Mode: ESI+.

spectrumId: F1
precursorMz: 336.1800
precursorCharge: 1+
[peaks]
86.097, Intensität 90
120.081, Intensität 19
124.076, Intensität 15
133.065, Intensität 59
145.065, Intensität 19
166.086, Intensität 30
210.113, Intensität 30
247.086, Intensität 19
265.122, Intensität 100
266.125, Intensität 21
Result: Ion formula C18H26NO5+; adduct and structure open. This scan alone may not settle the call. Eluted at 139 s.
Peak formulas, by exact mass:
- 133.065 C9H9O+
- 145.065 C10H9O+
- 166.086 C9H12NO2+
- 210.113 C11H16NO3+
- 265.122 C18H17O2+ (loss of H9NO3)

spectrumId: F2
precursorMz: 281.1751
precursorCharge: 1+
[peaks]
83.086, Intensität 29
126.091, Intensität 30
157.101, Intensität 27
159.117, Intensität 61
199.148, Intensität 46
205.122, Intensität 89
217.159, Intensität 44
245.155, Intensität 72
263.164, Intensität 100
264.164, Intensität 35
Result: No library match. No confident formula. Losses from the precursor: H2O to 263.164, 2 H2O to 245.155, CH2O2 + H2O to 217.159. Low-mass fragments fit 159.117 C12H15+, 83.086 C6H11+. Eluted at 142 s.

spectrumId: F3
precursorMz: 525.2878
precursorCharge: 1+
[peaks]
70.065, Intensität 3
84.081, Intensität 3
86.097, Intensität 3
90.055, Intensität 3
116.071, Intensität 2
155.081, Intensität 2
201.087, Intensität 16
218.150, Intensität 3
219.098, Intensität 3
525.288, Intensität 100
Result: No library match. No confident formula. Low-mass fragments fit 116.071 C5H10NO2+, 90.055 C3H8NO2+, 86.097 C5H12N+, 84.081 C5H10N+, 70.065 C4H8N+. Eluted at 142 s.

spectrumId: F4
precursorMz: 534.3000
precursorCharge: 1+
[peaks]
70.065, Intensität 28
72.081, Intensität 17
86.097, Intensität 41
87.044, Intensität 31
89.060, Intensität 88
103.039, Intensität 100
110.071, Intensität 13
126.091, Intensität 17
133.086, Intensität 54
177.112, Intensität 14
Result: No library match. No confident formula. Low-mass fragments fit 103.039 C4H7O3+, 89.060 C4H9O2+, 87.044 C4H7O2+, 86.097 C5H12N+, 72.081 C4H10N+, 70.065 C4H8N+. Eluted at 144 s.

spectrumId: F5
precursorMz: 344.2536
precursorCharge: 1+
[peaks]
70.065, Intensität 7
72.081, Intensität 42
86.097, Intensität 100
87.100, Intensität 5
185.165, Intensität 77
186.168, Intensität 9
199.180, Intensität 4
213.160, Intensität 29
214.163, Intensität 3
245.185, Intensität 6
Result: Tentatively Val-Leu-Ile, CCC(C)C(NC(=O)C(CC(C)C)NC(=O)C(N)C(C)C)C(=O)O or a related isomer (C17H33N3O4, [M+H]+). Class: Polypeptides. Eluted at 139 s.
Peak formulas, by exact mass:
- 70.065 C4H8N+
- 72.081 C4H10N+
- 86.097 C5H12N+
- 185.165 C10H21N2O+
- 213.160 C11H21N2O2+
- 245.185 C12H25N2O3+ (loss of C5H9NO)
Candidates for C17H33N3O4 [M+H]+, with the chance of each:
- Val-Ile-Ile, CCC(C)C(NC(=O)C(NC(=O)C(N)C(C)C)C(C)CC)C(=O)O 0.06
- Val-Ile-Leu, CCC(C)C(NC(=O)C(N)C(C)C)C(=O)NC(CC(C)C)C(=O)O 0.04
- Val-Leu-Ile, CCC(C)C(NC(=O)C(CC(C)C)NC(=O)C(N)C(C)C)C(=O)O 0.03
- something else 0.87

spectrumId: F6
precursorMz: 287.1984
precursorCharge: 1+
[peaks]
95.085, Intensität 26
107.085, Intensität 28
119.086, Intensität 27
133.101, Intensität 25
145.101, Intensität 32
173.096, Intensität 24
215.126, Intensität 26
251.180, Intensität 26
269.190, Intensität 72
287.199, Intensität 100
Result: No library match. No confident formula. Low-mass fragments fit 119.086 C9H11+, 107.085 C8H11+, 95.085 C7H11+. Eluted at 149 s.

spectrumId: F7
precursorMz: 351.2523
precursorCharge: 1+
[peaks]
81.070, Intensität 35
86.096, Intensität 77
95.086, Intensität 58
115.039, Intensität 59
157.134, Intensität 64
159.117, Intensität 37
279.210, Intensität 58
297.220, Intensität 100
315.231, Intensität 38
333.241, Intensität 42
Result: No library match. No confident formula. Losses from the precursor: H2O to 333.241, 2 H2O to 315.231, 3 H2O to 297.220. Low-mass fragments fit 159.117 C12H15+, 115.039 C5H7O3+, 95.086 C7H11+, 86.096 C5H12N+, 81.070 C6H9+. Eluted at 144 s.

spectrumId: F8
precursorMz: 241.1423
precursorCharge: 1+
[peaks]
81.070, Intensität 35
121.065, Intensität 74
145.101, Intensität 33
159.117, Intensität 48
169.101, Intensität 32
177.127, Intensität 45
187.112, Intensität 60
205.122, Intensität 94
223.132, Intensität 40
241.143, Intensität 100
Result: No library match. No confident formula. Losses from the precursor: H2O to 223.132, 2 H2O to 205.122, 3 H2O to 187.112, CH2O2 + H2O to 177.127. Low-mass fragments fit 81.070 C6H9+. Eluted at 148 s.

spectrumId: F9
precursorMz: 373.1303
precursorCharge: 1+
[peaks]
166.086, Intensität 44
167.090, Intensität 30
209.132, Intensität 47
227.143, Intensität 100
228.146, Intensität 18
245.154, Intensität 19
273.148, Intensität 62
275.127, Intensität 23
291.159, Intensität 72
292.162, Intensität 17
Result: Best ion formula, uncertain: C20H21O7+. This scan alone may not settle the call. Eluted at 153 s.
Peak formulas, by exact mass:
- 209.132 C16H17+
- 227.143 C16H19O+
- 273.148 C17H21O3+ (loss of C3O4)
- 275.127 C16H19O4+ (loss of C4H2O3)

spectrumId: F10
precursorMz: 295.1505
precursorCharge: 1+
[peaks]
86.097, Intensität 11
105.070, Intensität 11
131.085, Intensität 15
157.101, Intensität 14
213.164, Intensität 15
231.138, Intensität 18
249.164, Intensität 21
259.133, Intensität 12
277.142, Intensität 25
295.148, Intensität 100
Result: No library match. No confident formula. Low-mass fragments fit 157.101 C12H13+, 131.085 C10H11+, 105.070 C8H9+, 86.097 C5H12N+. Eluted at 144 s.

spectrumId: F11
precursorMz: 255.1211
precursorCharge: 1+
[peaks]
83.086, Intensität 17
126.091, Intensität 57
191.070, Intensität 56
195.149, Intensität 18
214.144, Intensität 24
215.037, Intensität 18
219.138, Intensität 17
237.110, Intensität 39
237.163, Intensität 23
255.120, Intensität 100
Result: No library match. No confident formula. Losses from the precursor: H2O to 237.110. Low-mass fragments fit 83.086 C6H11+. Eluted at 140 s.

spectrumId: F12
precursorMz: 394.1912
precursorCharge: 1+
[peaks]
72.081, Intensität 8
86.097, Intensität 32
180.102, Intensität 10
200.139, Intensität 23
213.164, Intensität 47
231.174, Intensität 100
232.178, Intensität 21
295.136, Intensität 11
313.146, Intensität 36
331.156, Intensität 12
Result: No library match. No confident formula. Low-mass fragments fit 86.097 C5H12N+, 72.081 C4H10N+. Eluted at 144 s.

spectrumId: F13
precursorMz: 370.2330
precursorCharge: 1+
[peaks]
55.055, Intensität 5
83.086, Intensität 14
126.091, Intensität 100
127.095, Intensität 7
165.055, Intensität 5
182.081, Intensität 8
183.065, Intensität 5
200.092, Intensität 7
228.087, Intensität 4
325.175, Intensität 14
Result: Best ion formula, uncertain: C18H32N3O5+. This ion alone may not settle the call. Eluted at 145 s.
Peak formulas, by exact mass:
- 55.055 C4H7+
- 83.086 C6H11+
- 126.091 C7H12NO+
- 165.055 C9H9O3+
- 182.081 C9H12NO3+
- 183.065 C9H11O4+
- 200.092 C9H14NO4+
- 325.175 C16H25N2O5+ (loss of C2H7N)

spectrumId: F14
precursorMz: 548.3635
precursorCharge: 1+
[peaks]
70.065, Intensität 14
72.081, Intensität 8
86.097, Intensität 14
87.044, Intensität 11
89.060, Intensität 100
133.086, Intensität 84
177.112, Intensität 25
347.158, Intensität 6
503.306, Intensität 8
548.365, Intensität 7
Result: Best ion formula, uncertain: C24H54NO12+. Eluted at 142 s.
Peak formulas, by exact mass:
- 70.065 C4H8N+
- 72.081 C4H10N+
- 86.097 C5H12N+
- 87.044 C4H7O2+
- 89.060 C4H9O2+
- 177.112 C8H17O4+
- 503.306 C22H47O12+ (loss of C2H7N)
- 548.365 precursor

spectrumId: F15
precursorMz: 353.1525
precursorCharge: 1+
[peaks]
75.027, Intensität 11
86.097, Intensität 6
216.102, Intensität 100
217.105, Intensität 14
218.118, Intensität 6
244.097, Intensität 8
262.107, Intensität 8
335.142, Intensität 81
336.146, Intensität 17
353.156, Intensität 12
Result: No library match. Candidate ion formulas, none certain: C17H25N2O4S+ (score 0.50, explains 87%). The first would be C17H24N2O4S as [M+H]+. If C17H25N2O4S+: fragments: 335.142 C17H23N2O3S+, 262.107 C14H16NO4+, 244.097 C14H14NO3+, 218.118 C13H16NO2+, 216.102 C13H14NO2+, 86.097 C5H12N+, 75.027 C3H7S+. Losses from the precursor: H2O to 335.142. Eluted at 143 s.

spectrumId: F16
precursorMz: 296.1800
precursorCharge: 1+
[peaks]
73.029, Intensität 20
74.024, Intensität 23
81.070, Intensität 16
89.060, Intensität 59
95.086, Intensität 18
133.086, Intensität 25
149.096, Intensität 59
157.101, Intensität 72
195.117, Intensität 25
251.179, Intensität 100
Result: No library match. No confident formula. Low-mass fragments fit 95.086 C7H11+, 89.060 C4H9O2+, 81.070 C6H9+, 74.024 C2H4NO2+, 73.029 C3H5O2+. Eluted at 150 s.

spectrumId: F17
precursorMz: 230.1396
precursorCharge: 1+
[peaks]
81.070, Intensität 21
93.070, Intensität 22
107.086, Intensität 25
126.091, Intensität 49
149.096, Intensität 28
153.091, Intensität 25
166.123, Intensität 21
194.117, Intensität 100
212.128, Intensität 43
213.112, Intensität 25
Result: Likely formula C11H19NO4 ([M+H]+, ion C11H20NO4+). Eluted at 144 s.
Peak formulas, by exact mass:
- 81.070 C6H9+
- 93.070 C7H9+
- 107.086 C8H11+
- 126.091 C7H12NO+
- 149.096 C10H13O+ (loss of CH7NO3)
- 153.091 C9H13O2+ (loss of C2H7NO2)
- 166.123 C10H16NO+ (loss of CH2O2 + H2O)
- 194.117 C11H16NO2+ (loss of 2 H2O)
- 212.128 C11H18NO3+ (loss of H2O)
- 213.112 C11H17O4+ (loss of NH3)

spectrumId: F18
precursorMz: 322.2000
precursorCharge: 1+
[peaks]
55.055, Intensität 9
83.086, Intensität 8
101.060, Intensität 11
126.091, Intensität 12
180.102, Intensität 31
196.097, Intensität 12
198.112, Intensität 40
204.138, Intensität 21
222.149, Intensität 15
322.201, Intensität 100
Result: Best ion formula, uncertain: C18H28NO4+. Eluted at 147 s.
Peak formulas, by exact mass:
- 55.055 C4H7+
- 83.086 C6H11+
- 101.060 C5H9O2+
- 126.091 C7H12NO+
- 180.102 C10H14NO2+
- 196.097 C10H14NO3+
- 198.112 C10H16NO3+
- 204.138 C13H18NO+
- 222.149 C13H20NO2+
- 322.201 precursor

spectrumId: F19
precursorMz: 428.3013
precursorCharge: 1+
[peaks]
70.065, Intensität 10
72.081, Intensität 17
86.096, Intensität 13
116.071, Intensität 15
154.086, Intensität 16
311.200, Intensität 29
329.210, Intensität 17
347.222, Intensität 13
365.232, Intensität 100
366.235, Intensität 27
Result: Best ion formula, uncertain: C23H42NO6+. Eluted at 149 s.
Peak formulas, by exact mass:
- 154.086 C8H12NO2+
- 311.200 C21H27O2+
- 329.210 C21H29O3+ (loss of C2H13NO3)
- 347.222 C21H31O4+ (loss of C2H11NO2)
- 365.232 C21H33O5+ (loss of C2H9NO)

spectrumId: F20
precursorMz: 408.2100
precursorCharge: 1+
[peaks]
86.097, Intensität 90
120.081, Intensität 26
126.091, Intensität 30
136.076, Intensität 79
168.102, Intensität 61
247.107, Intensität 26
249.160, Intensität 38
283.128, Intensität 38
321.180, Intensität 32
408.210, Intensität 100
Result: Best ion formula, uncertain: C20H30N3O6+. This scan alone may not settle the call. Eluted at 150 s.
Peak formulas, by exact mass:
- 86.097 C5H12N+
- 120.081 C8H10N+
- 126.091 C7H12NO+
- 136.076 C8H10NO+
- 168.102 C9H14NO2+
- 247.107 C13H15N2O3+
- 249.160 C14H21N2O2+
- 283.128 C13H19N2O5+
- 321.180 C17H25N2O4+ (loss of C3H5NO2)
- 408.210 precursor
Candidates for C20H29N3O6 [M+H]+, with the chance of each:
- Leu-Glu-Phe, CC(C)CC(N)C(=O)NC(CCC(=O)O)C(=O)NC(Cc1ccccc1)C(=O)O 0.11
- Glu-Ile-Phe, CCC(C)C(NC(=O)C(N)CCC(=O)O)C(=O)NC(Cc1ccccc1)C(=O)O 0.08
- something else 0.81

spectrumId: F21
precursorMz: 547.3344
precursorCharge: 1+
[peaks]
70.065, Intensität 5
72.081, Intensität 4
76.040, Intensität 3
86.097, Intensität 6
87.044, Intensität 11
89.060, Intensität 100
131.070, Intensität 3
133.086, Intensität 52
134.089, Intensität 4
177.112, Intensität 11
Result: [M+H]+ of C24H50O13, probably dodecaethylene glycol, OCCOCCOCCOCCOCCOCCOCCOCCOCCOCCOCCOCCO. Class: Organooxygen compounds. Eluted at 147 s.
Peak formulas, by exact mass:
- 87.044 C4H7O2+
- 89.060 C4H9O2+ (piece *CCOCCO)
- 177.112 C8H17O4+ (piece *CCOCCOCCOCCO)
Candidates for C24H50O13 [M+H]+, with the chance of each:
- dodecaethylene glycol, OCCOCCOCCOCCOCCOCCOCCOCCOCCOCCOCCOCCO 0.83
- something else 0.17

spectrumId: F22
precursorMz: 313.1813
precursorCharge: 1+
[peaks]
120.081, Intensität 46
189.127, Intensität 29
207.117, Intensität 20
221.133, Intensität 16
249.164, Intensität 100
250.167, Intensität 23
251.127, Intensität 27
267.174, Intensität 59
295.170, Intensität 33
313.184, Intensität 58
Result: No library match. No confident formula. Losses from the precursor: H2O to 295.170. Eluted at 147 s.

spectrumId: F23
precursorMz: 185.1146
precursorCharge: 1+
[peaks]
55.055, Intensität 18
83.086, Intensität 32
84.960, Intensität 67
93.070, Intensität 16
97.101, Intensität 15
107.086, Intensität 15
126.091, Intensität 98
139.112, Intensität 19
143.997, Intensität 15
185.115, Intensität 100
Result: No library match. No confident formula. Eluted at 152 s.

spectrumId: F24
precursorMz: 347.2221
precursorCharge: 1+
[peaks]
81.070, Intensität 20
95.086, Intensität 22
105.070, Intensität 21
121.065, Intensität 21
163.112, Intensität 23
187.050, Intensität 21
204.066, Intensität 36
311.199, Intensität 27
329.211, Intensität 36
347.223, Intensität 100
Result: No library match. No confident formula. Losses from the precursor: H2O to 329.211. Low-mass fragments fit 105.070 C8H9+, 95.086 C7H11+, 81.070 C6H9+. Eluted at 151 s.

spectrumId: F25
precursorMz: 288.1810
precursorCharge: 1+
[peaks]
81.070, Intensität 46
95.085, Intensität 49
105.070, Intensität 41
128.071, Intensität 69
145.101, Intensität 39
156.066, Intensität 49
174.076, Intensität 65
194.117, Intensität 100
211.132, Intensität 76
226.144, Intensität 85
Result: Best ion formula, uncertain: C14H26NO5+. Eluted at 138 s.
Peak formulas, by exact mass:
- 81.070 C6H9+
- 95.085 C7H11+
- 105.070 C8H9+
- 128.071 C6H10NO2+
- 145.101 C11H13+
- 156.066 C7H10NO3+
- 174.076 C7H12NO4+
- 194.117 C11H16NO2+ (loss of C3H10O3)
- 211.132 C12H19O3+ (loss of C2H7NO2)
- 226.144 C12H20NO3+ (loss of C2H6O2)

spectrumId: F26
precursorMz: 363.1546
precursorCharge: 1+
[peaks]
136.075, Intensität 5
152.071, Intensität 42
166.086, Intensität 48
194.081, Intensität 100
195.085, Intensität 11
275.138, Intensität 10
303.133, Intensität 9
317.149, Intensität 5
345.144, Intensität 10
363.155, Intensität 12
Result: Best ion formula, uncertain: C18H23N2O6+. Eluted at 143 s.
Peak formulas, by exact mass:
- 136.075 C8H10NO+
- 152.071 C8H10NO2+
- 166.086 C9H12NO2+
- 194.081 C10H12NO3+
- 275.138 C15H19N2O3+ (loss of C3H4O3)
- 303.133 C16H19N2O4+ (loss of C2H4O2)
- 317.149 C17H21N2O4+ (loss of CH2O2)
- 345.144 C18H21N2O5+ (loss of H2O)
- 363.155 precursor

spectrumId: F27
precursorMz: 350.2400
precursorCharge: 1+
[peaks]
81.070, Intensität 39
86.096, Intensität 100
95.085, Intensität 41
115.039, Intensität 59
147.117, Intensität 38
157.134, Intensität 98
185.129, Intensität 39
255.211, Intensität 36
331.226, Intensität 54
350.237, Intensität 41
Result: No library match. No confident formula. Low-mass fragments fit 147.117 C11H15+, 115.039 C5H7O3+, 95.085 C7H11+, 86.096 C5H12N+, 81.070 C6H9+. Eluted at 146 s.

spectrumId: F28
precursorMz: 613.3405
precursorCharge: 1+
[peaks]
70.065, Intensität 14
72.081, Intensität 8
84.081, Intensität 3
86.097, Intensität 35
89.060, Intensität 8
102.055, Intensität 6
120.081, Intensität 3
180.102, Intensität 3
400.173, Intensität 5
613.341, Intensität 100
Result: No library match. No confident formula. Low-mass fragments fit 120.081 C8H10N+, 102.055 C4H8NO2+, 89.060 C4H9O2+, 86.097 C5H12N+, 84.081 C5H10N+, 72.081 C4H10N+, 70.065 C4H8N+. Eluted at 151 s.

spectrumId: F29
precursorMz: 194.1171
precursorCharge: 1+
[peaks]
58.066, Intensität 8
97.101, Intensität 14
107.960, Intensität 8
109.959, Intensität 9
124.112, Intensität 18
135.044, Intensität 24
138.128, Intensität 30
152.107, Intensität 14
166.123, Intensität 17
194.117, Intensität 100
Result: Best ion formula, uncertain: C11H16NO2+. Eluted at 147 s.
Peak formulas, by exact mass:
- 58.066 C3H8N+
- 97.101 C7H13+ (loss of C4H3NO2)
- 124.112 C8H14N+ (loss of C3H2O2)
- 135.044 C8H7O2+ (loss of C3H9N)
- 138.128 C9H16N+ (loss of C2O2)
- 152.107 C9H14NO+ (loss of C2H2O)
- 166.123 C10H16NO+ (loss of CO)
- 194.117 precursor

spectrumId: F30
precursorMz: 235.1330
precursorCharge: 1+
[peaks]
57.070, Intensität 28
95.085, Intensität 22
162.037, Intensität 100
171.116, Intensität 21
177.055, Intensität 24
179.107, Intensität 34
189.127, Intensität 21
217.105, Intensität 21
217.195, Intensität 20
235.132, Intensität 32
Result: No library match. No confident formula. Losses from the precursor: CH2O2 to 189.127, CH2O2 + H2O to 171.116. Low-mass fragments fit 171.116 C13H15+, 95.085 C7H11+, 57.070 C4H9+. Eluted at 139 s.

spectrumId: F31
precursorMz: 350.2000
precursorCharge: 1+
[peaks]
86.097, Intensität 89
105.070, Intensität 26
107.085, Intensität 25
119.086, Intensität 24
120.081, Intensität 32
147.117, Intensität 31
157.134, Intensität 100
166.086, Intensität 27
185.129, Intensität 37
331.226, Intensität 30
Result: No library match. No confident formula. Low-mass fragments fit 147.117 C11H15+, 120.081 C8H10N+, 119.086 C9H11+, 107.085 C8H11+, 105.070 C8H9+, 86.097 C5H12N+. Eluted at 152 s.

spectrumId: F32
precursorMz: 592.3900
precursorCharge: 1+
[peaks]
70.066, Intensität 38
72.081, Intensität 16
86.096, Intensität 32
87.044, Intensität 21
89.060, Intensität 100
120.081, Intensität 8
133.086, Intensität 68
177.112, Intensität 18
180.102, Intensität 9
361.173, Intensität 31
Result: Best ion formula, uncertain: C26H58NO13+. Class: Organooxygen compounds. Eluted at 148 s.
Peak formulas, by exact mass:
- 87.044 C4H7O2+
- 89.060 C4H9O2+
- 177.112 C8H17O4+
- 180.102 C10H14NO2+

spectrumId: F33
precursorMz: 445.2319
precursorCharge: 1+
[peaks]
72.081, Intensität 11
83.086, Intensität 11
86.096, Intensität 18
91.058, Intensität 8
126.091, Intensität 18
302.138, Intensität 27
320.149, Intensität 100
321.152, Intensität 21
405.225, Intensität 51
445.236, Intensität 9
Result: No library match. No confident formula. Low-mass fragments fit 86.096 C5H12N+, 83.086 C6H11+, 72.081 C4H10N+. Eluted at 149 s.

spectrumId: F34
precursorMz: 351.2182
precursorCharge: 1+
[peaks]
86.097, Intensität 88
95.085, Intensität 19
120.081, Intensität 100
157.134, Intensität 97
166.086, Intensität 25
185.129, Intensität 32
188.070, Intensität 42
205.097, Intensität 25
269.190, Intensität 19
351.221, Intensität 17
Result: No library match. No confident formula. Low-mass fragments fit 120.081 C8H10N+, 95.085 C7H11+, 86.097 C5H12N+. Eluted at 151 s.

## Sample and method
Organism: Rattus norvegicus
Mass spectrometer: Q Exactive
Run details: material: feces
Dataset: ONR RatStudy
Tags: Sleep Deprivation
